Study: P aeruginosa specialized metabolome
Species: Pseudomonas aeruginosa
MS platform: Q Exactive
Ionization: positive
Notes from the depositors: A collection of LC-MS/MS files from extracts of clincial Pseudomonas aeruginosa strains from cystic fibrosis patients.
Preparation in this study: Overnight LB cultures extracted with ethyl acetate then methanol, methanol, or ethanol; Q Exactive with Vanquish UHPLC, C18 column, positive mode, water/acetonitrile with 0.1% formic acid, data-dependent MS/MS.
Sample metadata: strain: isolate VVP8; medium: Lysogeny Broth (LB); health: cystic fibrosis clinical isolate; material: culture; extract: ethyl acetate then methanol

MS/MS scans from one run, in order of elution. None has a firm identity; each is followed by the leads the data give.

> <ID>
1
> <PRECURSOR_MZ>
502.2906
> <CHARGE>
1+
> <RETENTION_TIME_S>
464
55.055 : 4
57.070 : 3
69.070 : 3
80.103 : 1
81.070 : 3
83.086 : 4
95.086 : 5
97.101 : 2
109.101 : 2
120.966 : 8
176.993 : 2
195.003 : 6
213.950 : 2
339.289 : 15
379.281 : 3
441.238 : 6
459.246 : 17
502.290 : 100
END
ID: Ion formula C23H46NNaO7P+; adduct and structure open. Confidence 1.00.
Annotated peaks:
- 55.055 = C4H7+
- 57.070 = C4H9+
- 69.070 = C5H9+
- 81.070 = C6H9+
- 83.086 = C6H11+
- 95.086 = C7H11+
- 97.101 = C7H13+
- 109.101 = C8H13+
- 195.003 = C3H9NaO6P+
- 339.289 = C21H39O3+
- 379.281 = C21H40NaO4+
- 441.238 = C21H39NaO6P+ loss of C2H7NO
- 502.290 = C23H46NNaO7P+ (precursor)

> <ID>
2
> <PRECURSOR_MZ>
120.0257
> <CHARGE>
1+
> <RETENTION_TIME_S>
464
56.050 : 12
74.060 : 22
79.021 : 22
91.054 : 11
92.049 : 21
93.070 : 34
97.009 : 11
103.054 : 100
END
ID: Formula: undetermined. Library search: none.

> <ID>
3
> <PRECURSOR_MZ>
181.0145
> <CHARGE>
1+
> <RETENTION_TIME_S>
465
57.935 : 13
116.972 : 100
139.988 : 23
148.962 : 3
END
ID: Likely inorganic or metal-containing ion. Confidence 0.80.

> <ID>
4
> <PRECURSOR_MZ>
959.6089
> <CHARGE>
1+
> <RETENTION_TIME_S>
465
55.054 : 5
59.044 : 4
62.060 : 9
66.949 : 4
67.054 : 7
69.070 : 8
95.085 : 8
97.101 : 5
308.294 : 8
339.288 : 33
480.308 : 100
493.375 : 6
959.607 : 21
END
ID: Likely the lipid LPE 18:1 (C23H46NO7P, [2M+H]+). This ion alone may not settle the call. Confidence 0.75.
Annotated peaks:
- 55.054 = C4H7+
- 62.060 = C2H8NO+
- 67.054 = C5H7+
- 69.070 = C5H9+
- 95.085 = C7H11+
- 97.101 = C7H13+
- 308.294 = C20H38NO+
- 480.308 = C23H47NO7P+
- 493.375 = C25H54N2O5P+
- 959.607 = C46H93N2O14P2+ (precursor)

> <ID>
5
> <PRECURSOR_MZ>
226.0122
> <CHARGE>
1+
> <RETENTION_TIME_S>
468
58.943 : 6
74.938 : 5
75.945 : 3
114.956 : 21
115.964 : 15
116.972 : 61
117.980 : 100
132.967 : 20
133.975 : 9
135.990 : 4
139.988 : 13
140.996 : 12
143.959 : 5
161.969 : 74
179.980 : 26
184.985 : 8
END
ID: Likely inorganic or metal-containing ion. Confidence 0.80.

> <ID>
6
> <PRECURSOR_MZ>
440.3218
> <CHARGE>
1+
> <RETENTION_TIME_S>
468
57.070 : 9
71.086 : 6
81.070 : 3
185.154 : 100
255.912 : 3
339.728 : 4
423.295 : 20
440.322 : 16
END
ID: [M+NH4]+ of C21H42O8; best candidate, uncertain: CCCCCCCCC(=O)OCCOCCOCCOCCOCCOCCO. Confidence 0.64.
Ranked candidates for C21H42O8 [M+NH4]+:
- CCCCCCCCC(=O)OCCOCCOCCOCCOCCOCCO: 0.64
- CC(CC(=O)OCCOCCOCCOCCOCCOCCO)CC(C)(C)C: 0.05
- not listed: 0.31
Annotated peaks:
- 57.070 = C4H9+
- 71.086 = C5H11+
- 185.154 = C11H21O2+
- 423.295 = C21H43O8+ loss of NH3
- 440.322 = C21H46NO8+ (precursor)

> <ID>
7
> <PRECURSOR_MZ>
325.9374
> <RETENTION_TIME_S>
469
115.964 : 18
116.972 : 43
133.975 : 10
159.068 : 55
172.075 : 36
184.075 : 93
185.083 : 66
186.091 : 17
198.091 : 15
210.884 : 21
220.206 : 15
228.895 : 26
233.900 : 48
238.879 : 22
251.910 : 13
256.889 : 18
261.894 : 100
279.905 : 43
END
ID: Likely inorganic or metal-containing ion. Confidence 0.80.

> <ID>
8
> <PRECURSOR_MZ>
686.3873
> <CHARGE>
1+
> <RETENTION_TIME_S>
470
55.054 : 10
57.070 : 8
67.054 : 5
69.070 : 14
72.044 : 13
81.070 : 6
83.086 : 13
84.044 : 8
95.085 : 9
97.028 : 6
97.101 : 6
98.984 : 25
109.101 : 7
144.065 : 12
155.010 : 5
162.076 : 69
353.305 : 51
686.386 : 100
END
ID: Fragments with one fitting formula: 162.076 C6H12NO4+, 144.065 C6H10NO3+, 109.101 C8H13+, 97.101 C7H13+, 97.028 C5H5O2+, 95.085 C7H11+, 84.044 C4H6NO+, 83.086 C6H11+, 81.070 C6H9+, 72.044 C3H6NO+, 69.070 C5H9+, 67.054 C5H7+, 57.070 C4H9+, 55.054 C4H7+. Formula candidates: C31H61NO13P+, score 0.37. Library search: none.

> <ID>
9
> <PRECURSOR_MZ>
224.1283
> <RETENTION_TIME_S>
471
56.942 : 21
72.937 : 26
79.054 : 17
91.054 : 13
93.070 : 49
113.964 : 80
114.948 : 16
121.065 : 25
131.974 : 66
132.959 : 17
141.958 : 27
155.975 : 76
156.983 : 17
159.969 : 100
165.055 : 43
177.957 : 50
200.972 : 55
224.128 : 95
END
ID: Ion formula C12H18NO3+; adduct and structure open. A better scan would help confirm this. Some main peaks are unassigned, so the spectrum may be mixed.

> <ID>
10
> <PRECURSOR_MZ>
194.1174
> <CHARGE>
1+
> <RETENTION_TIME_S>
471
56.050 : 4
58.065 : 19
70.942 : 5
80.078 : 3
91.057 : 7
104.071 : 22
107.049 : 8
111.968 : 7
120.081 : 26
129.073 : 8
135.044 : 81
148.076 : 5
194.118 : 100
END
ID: [M]+ of C11H16NO2; best candidate, uncertain: (4-carboxyphenyl)methyl-trimethylazanium, C[N+](C)(C)Cc1ccc(C(=O)O)cc1. Confidence 0.54.
Ranked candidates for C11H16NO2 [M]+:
- (4-carboxyphenyl)methyl-trimethylazanium, C[N+](C)(C)Cc1ccc(C(=O)O)cc1: 0.54
- (3-carboxyphenyl)methyl-trimethylazanium, C[N+](C)(C)Cc1cccc(C(=O)O)c1: 0.06
- not listed: 0.40
Annotated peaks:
- 56.050 = C3H6N+
- 58.065 = C3H8N+
- 104.071 = C4H10NO2+ loss of C7H6
- 107.049 = C7H7O+ loss of C4H9NO
- 120.081 = C8H10N+ loss of C3H6O2
- 135.044 = C8H7O2+ loss of C3H9N
- 148.076 = C9H10NO+ loss of C2H6O
- 194.118 = C11H16NO2+ (precursor)

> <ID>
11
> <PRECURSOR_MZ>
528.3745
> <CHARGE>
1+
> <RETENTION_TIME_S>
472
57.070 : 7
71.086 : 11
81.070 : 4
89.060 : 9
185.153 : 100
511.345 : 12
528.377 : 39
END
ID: [M+NH4]+ of C25H50O10; best candidate, uncertain: CCCCCCCCC(=O)OCCOCCOCCOCCOCCOCCOCCOCCO. Likely class: Fatty Acyls. Confidence 0.66.
Ranked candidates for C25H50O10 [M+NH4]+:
- CCCCCCCCC(=O)OCCOCCOCCOCCOCCOCCOCCOCCO: 0.66
- not listed: 0.34
Annotated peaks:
- 57.070 = C4H9+
- 71.086 = C5H11+
- 89.060 = C4H9O2+
- 185.153 = C11H21O2+
- 528.377 = C25H54NO10+ (precursor)

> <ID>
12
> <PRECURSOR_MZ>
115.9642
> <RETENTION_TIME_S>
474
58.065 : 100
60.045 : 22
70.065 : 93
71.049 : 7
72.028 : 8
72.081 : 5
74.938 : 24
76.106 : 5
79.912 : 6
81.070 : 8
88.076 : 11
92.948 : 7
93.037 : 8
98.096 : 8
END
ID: Formula: undetermined. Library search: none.

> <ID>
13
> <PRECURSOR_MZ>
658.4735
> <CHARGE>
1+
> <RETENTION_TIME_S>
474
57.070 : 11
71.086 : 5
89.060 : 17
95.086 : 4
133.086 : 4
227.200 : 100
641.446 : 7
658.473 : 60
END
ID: [M+NH4]+ of C32H64O12; a weak lead is CCCCCCCCCCCC(=O)OCCOCCOCCOCCOCCOCCOCCOCCOCCOCCO or something close to it. Likely class: Fatty Acyls. Confidence 0.67.
Ranked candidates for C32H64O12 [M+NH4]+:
- CCCCCCCCCCCC(=O)OCCOCCOCCOCCOCCOCCOCCOCCOCCOCCO: 0.67
- not listed: 0.33
Annotated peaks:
- 57.070 = C4H9+
- 71.086 = C5H11+
- 89.060 = C4H9O2+
- 95.086 = C7H11+
- 133.086 = C6H13O3+
- 227.200 = C14H27O2+
- 641.446 = C32H65O12+ loss of NH3
- 658.473 = C32H68NO12+ (precursor)

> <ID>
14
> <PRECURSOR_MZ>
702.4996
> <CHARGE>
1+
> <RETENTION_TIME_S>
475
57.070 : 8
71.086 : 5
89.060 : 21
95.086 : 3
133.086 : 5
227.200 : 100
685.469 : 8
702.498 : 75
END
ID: [M+NH4]+ of C34H68O13; probably CCCCCCCCCCCC(=O)OCCOCCOCCOCCOCCOCCOCCOCCOCCOCCOCCO or a near isomer. Confidence 0.74.
Ranked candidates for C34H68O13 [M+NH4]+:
- CCCCCCCCCCCC(=O)OCCOCCOCCOCCOCCOCCOCCOCCOCCOCCOCCO: 0.74
- not listed: 0.26
Annotated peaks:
- 57.070 = C4H9+
- 71.086 = C5H11+
- 89.060 = C4H9O2+
- 133.086 = C6H13O3+
- 227.200 = C14H27O2+
- 702.498 = C34H72NO13+ (precursor)

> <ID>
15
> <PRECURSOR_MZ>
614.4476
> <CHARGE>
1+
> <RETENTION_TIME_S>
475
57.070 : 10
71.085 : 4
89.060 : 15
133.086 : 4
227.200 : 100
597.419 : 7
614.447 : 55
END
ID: [M+NH4]+ of C30H60O11; probably CCCCCCCCCCCC(=O)OCCOCCOCCOCCOCCOCCOCCOCCOCCO or a near isomer. Confidence 0.72.
Ranked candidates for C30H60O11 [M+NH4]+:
- CCCCCCCCCCCC(=O)OCCOCCOCCOCCOCCOCCOCCOCCOCCO: 0.72
- not listed: 0.28
Annotated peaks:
- 57.070 = C4H9+
- 71.085 = C5H11+
- 89.060 = C4H9O2+
- 227.200 = C14H27O2+
- 597.419 = C30H61O11+ loss of NH3
- 614.447 = C30H64NO11+ (precursor)

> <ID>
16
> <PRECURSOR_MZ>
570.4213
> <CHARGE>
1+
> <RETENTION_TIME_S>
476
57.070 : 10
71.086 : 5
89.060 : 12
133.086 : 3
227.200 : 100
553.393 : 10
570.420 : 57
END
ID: [M+NH4]+ of C28H56O10; probably CCCCCCCCCCCC(=O)OCCOCCOCCOCCOCCOCCOCCOCCO or a near isomer. Likely class: Fatty Acyls. Confidence 0.77.
Ranked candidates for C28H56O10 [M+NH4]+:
- CCCCCCCCCCCC(=O)OCCOCCOCCOCCOCCOCCOCCOCCO: 0.77
- not listed: 0.23
Annotated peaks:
- 57.070 = C4H9+
- 71.086 = C5H11+
- 89.060 = C4H9O2+
- 227.200 = C14H27O2+
- 553.393 = C28H57O10+ loss of NH3
- 570.420 = C28H60NO10+ (precursor)

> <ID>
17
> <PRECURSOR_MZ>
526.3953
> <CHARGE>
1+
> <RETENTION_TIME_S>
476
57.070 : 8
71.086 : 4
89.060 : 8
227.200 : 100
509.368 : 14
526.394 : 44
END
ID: [M+NH4]+ of C26H52O9; probably CCCCCCCCCCCC(=O)OCCOCCOCCOCCOCCOCCOCCO or a near isomer. Confidence 0.75.
Ranked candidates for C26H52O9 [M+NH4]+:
- CCCCCCCCCCCC(=O)OCCOCCOCCOCCOCCOCCOCCO: 0.75
- not listed: 0.25
Annotated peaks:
- 57.070 = C4H9+
- 71.086 = C5H11+
- 89.060 = C4H9O2+
- 227.200 = C14H27O2+
- 509.368 = C26H53O9+ loss of NH3
- 526.394 = C26H56NO9+ (precursor)

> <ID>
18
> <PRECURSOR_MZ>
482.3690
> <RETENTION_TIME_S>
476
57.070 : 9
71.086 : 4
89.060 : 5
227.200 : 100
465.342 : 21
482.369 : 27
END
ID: [M+NH4]+ of C24H48O8; a weak lead is CCCCCCCCCCCC(=O)OCCOCCOCCOCCOCCOCCO or something close to it. Confidence 0.68.
Ranked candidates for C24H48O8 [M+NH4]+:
- CCCCCCCCCCCC(=O)OCCOCCOCCOCCOCCOCCO: 0.68
- not listed: 0.32
Annotated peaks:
- 57.070 = C4H9+
- 71.086 = C5H11+
- 89.060 = C4H9O2+
- 227.200 = C14H27O2+
- 465.342 = C24H49O8+ loss of NH3
- 482.369 = C24H52NO8+ (precursor)

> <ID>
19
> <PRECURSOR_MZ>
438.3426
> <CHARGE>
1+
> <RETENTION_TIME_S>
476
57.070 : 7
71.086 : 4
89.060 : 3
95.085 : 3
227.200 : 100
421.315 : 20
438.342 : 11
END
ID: [M+NH4]+ of C22H44O7; probably CCCCCCCCCCCC(=O)OCCOCCOCCOCCOCCO or a near isomer. Confidence 0.73.
Ranked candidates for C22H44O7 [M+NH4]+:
- CCCCCCCCCCCC(=O)OCCOCCOCCOCCOCCO: 0.73
- not listed: 0.27
Annotated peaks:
- 57.070 = C4H9+
- 227.200 = C14H27O2+
- 421.315 = C22H45O7+ loss of NH3
- 438.342 = C22H48NO7+ (precursor)

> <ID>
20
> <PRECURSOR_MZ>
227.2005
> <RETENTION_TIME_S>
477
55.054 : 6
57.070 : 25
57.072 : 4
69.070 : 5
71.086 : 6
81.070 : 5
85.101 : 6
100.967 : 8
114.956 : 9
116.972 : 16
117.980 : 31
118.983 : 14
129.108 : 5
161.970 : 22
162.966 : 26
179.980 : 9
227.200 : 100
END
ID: Ion formula C14H27O2+; adduct and structure open. Possibly formed in the source.

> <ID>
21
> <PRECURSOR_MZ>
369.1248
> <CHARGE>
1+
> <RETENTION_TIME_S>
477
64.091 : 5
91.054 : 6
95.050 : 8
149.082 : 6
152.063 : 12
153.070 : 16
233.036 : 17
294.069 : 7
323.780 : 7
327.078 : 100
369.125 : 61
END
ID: [M+H]+ of C21H21O4P; a weak lead is diphenyl (4-propan-2-ylphenyl) phosphate, CC(C)c1ccc(OP(=O)(Oc2ccccc2)Oc2ccccc2)cc1 or something close to it. Confidence 0.50.
Ranked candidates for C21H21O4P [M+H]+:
- 2-Isopropylphenyl diphenyl phosphate, CC(C)c1ccccc1OP(=O)(Oc1ccccc1)Oc1ccccc1: 0.30
- diphenyl (4-propan-2-ylphenyl) phosphate, CC(C)c1ccc(OP(=O)(Oc2ccccc2)Oc2ccccc2)cc1: 0.19
- diphenyl (3-propan-2-ylphenyl) phosphate, CC(C)c1cccc(OP(=O)(Oc2ccccc2)Oc2ccccc2)c1: 0.03
- not listed: 0.48
Annotated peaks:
- 91.054 = C7H7+
- 95.050 = C6H7O+
- 152.063 = C12H8+•
- 153.070 = C12H9+
- 233.036 = C12H10O3P+
- 327.078 = C18H16O4P+ loss of C3H6
- 369.125 = C21H22O4P+ (precursor)

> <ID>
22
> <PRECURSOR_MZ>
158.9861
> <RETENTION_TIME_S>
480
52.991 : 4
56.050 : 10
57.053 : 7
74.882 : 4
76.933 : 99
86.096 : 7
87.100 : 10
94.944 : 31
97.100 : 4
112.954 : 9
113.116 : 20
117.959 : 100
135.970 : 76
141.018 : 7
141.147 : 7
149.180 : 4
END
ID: Likely inorganic or metal-containing ion. Confidence 0.80.

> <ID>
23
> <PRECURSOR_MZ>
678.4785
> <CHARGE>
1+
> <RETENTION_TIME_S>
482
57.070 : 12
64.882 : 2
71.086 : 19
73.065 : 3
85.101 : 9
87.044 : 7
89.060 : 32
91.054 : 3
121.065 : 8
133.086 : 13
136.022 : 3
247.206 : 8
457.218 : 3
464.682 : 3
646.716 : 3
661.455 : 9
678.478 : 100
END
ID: [M+NH4]+ of C35H64O11; a weak lead is CC(C)CCCCCCc1ccc(OCCOCCOCCOCCOCCOCCOCCOCCOCCOCCO)cc1 or something close to it. Confidence 0.52.
Ranked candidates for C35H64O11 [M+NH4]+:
- CCCCCCCCCc1ccc(OCCOCCOCCOCCOCCOCCOCCOCCOCCOCCO)cc1: 0.29
- CCCCCCC(C)(C)c1ccc(OCCOCCOCCOCCOCCOCCOCCOCCOCCOCCO)cc1: 0.14
- CC(C)C(C)CC(C)(C)c1ccc(OCCOCCOCCOCCOCCOCCOCCOCCOCCOCCO)cc1: 0.06
- CC(C)CCCCCCc1ccc(OCCOCCOCCOCCOCCOCCOCCOCCOCCOCCO)cc1: 0.03
- not listed: 0.48
Annotated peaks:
- 57.070 = C4H9+
- 71.086 = C5H11+
- 73.065 = C4H9O+
- 85.101 = C6H13+
- 87.044 = C4H7O2+
- 89.060 = C4H9O2+
- 91.054 = C7H7+
- 121.065 = C8H9O+
- 133.086 = C6H13O3+
- 247.206 = C17H27O+
- 678.478 = C35H68NO11+ (precursor)

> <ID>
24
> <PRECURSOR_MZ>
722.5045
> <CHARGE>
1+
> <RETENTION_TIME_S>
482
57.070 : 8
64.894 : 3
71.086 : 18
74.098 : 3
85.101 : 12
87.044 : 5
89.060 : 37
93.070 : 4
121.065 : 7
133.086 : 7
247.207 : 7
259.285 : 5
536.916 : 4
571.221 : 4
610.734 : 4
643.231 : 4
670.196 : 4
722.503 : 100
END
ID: [M+NH4]+ of C37H68O12; best candidate, uncertain: CCCCCCCCCc1ccc(OCCOCCOCCOCCOCCOCCOCCOCCOCCOCCOCCO)cc1. Confidence 0.64.
Ranked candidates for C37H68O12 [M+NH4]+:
- CCCCCCCCCc1ccc(OCCOCCOCCOCCOCCOCCOCCOCCOCCOCCOCCO)cc1: 0.64
- not listed: 0.36
Annotated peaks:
- 57.070 = C4H9+
- 71.086 = C5H11+
- 85.101 = C6H13+
- 87.044 = C4H7O2+
- 89.060 = C4H9O2+
- 93.070 = C7H9+
- 121.065 = C8H9O+
- 133.086 = C6H13O3+
- 722.503 = C37H72NO12+ (precursor)

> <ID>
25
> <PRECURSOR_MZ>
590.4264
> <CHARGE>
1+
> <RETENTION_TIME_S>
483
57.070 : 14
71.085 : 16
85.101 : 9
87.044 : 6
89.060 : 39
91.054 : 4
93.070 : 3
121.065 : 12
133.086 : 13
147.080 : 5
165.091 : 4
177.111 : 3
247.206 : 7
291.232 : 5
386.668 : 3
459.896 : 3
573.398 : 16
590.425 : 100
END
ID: [M+NH4]+ of C31H56O9; a weak lead is CCCCCCCCCc1ccc(OCCOCCOCCOCCOCCOCCOCCOCCO)cc1 or something close to it. Likely class: Phenol ethers. Confidence 0.52.
Ranked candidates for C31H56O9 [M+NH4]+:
- CCCCCCCCCc1ccc(OCCOCCOCCOCCOCCOCCOCCOCCO)cc1: 0.42
- CCCCCCC(C)(C)c1ccc(OCCOCCOCCOCCOCCOCCOCCOCCO)cc1: 0.07
- CCC(C)CCC(CC)c1ccc(OCCOCCOCCOCCOCCOCCOCCOCCO)cc1: 0.03
- not listed: 0.48
Annotated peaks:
- 57.070 = C4H9+
- 71.085 = C5H11+
- 85.101 = C6H13+
- 87.044 = C4H7O2+
- 91.054 = C7H7+
- 93.070 = C7H9+
- 121.065 = C8H9O+
- 147.080 = C10H11O+
- 165.091 = C10H13O2+
- 247.206 = C17H27O+
- 291.232 = C19H31O2+
- 573.398 = C31H57O9+ loss of NH3
- 590.425 = C31H60NO9+ (precursor)
